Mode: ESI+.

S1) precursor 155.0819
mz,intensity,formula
68.0513,10,
95.0616,64,C5H7N2+ (C2H4O2 lost)
96.0689,9,
109.0770,100,C6H9N2+ (CH2O2 lost)
110.0836,44,
118.9214,39,
120.9529,7,
136.9314,27,
137.0699,10,
155.0821,38,C7H11N2O2+ precursor
Likely formula C7H10N2O2 ([M+H]+, ion C7H11N2O2+). A better scan would help confirm this. Eluted at 16 s.
Candidates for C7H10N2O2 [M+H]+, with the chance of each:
  3-(3-methylimidazol-4-yl)propanoic acid, Cn1cncc1CCC(=O)O 0.14
  other 0.86

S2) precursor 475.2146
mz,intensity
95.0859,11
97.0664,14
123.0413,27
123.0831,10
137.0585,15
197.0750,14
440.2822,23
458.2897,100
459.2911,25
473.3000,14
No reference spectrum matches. No formula scored well. Fragments with one fitting formula: 97.0664 C6H9O+, 95.0859 C7H11+. Eluted at 283 s.

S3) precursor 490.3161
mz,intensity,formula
123.0430,12,
139.0060,6,
155.0685,6,
156.0796,5,
175.0238,5,C6H7O6+
211.0963,8,C11H15O4+
265.0850,6,
386.2736,18,C24H36NO3+
404.2848,9,C24H38NO4+ (C4H6O2 lost)
490.3182,100,C28H44NO6+ precursor
Tentative composition C28H44NO6+. A better scan would help confirm this. Eluted at 285 s.

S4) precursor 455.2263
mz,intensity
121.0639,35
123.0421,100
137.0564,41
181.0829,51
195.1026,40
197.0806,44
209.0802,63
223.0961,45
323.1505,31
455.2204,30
Tentative composition C23H35O9+. Much of the strong signal is not assigned to this ion. Eluted at 471 s.

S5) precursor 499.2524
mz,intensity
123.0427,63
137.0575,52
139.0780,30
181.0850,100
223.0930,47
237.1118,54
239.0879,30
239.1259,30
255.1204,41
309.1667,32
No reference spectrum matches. No formula scored well. Eluted at 473 s.

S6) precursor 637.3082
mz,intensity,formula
123.0419,14,
147.1187,9,C11H15+
209.0795,9,
337.0241,30,
393.0874,26,C15H23O8P2+
525.1815,38,C25H35O8P2+
526.1827,10,
581.2426,100,C29H43O8P2+ (C4H8 lost)
582.2471,38,
637.3069,34,C33H51O8P2+ precursor
Tentative composition C33H51O8P2+. Eluted at 489 s.
Candidates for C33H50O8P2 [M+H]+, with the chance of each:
  CC(C)(C)c1ccc(OP2(=O)OCC3(CO2)COP(=O)(Oc2ccc(C(C)(C)C)cc2C(C)(C)C)OC3)c(C(C)(C)C)c1 0.47
  other 0.53

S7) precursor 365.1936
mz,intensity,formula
123.0424,100,
177.0885,27,
181.0839,49,
193.0829,52,
223.0923,48,
237.1098,96,
251.1226,30,
307.1508,56,C15H24NaO5+ (C3H6O lost)
363.1784,48,
365.1986,51,C18H30NaO6+ precursor
Tentative composition C18H30NaO6+. The call may need more than this one scan. Eluted at 618 s.

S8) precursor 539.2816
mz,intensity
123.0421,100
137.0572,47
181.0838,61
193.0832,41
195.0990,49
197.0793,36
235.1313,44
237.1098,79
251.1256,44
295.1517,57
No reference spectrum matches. Tentative formulas, best first: C26H44NaO10+ 0.09. Eluted at 620 s.

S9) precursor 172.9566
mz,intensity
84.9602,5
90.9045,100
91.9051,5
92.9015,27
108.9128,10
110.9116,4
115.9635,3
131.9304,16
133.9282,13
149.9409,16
Likely inorganic or metal-containing ion. Eluted at 736 s.

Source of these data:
Organism: Ceratotherium simum simum
Instrument: maXis
Preparation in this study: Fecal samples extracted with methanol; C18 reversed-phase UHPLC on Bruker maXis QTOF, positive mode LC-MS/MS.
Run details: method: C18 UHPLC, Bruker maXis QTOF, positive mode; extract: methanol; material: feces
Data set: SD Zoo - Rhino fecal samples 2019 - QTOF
Keywords: rhino, transition, fecal metabolome
